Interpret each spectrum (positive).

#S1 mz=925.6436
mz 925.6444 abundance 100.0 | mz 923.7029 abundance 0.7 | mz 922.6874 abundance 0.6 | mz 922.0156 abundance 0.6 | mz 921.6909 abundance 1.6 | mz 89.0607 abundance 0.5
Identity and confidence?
Ion formula probably C46H94NaO16+. Another ion of the same compound would help confirm this. Eluted at 455 s.

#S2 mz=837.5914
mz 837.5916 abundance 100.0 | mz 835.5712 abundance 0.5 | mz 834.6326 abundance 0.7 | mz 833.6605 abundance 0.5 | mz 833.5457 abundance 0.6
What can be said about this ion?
Ion formula probably C42H86NaO14+. Another ion of the same compound would help confirm this. Eluted at 455 s.

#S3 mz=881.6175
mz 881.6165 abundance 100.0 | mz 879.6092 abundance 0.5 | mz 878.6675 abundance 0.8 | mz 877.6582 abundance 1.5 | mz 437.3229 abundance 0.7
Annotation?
Ion formula probably C44H90NaO15+. Another ion of the same compound would help confirm this. Eluted at 455 s.

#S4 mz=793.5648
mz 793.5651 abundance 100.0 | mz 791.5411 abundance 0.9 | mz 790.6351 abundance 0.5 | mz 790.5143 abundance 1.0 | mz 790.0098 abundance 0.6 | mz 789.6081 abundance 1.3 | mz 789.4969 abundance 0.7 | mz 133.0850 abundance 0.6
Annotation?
Ion formula probably C40H82NaO13+. Another ion of the same compound would help confirm this. Eluted at 455 s.

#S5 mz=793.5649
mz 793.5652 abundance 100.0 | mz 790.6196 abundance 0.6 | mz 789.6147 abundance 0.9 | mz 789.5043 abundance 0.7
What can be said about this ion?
Ion formula probably C40H82NaO13+. Another ion of the same compound would help confirm this. Eluted at 456 s.

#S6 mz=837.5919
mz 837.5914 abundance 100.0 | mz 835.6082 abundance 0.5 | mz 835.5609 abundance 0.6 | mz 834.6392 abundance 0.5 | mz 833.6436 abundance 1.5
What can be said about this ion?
Ion formula probably C42H86NaO14+. Another ion of the same compound would help confirm this. Eluted at 457 s.

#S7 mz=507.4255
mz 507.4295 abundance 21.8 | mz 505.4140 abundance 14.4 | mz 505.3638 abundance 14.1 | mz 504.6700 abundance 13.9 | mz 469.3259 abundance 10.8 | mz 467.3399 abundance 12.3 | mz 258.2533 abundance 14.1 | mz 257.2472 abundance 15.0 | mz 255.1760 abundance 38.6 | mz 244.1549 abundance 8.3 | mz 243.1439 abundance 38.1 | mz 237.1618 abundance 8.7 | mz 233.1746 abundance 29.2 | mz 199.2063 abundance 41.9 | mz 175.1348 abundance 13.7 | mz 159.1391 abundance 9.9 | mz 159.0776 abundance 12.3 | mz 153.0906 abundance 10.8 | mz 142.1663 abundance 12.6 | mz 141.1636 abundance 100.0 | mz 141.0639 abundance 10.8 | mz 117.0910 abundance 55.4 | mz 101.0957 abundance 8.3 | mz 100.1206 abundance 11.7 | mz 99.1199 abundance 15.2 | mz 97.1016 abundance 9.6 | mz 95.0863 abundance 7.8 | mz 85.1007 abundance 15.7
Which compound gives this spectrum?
Likely formula C28H58O7 ([M+H]+, ion C28H59O7+). This scan alone may not settle the call. Eluted at 457 s.
Structure candidates for C28H58O7 [M+H]+, most likely first: CCCCCCCCCCOCC(C)OCC(C)OCC(C)OCC(C)OCC(C)OCC(C)O (in silico) 10%; other 90%
Peak assignments: 507.4295 = C28H59O7+ (precursor); 257.2472 = C16H33O2+; 233.1746 = C12H25O4+; 199.2063 = C13H27O+; 153.0906 = C9H13O2+; 141.1636 = C10H21+; 117.0910 = C6H13O2+; 101.0957 = C6H13O+; 97.1016 = C7H13+; 95.0863 = C7H11+; 85.1007 = C6H13+

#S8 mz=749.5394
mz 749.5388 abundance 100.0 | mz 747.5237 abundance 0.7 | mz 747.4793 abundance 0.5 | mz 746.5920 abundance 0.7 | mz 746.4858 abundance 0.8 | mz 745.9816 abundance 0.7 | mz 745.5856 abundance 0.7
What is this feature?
Ion formula probably C38H78NaO12+. Another ion of the same compound would help confirm this. Eluted at 458 s.
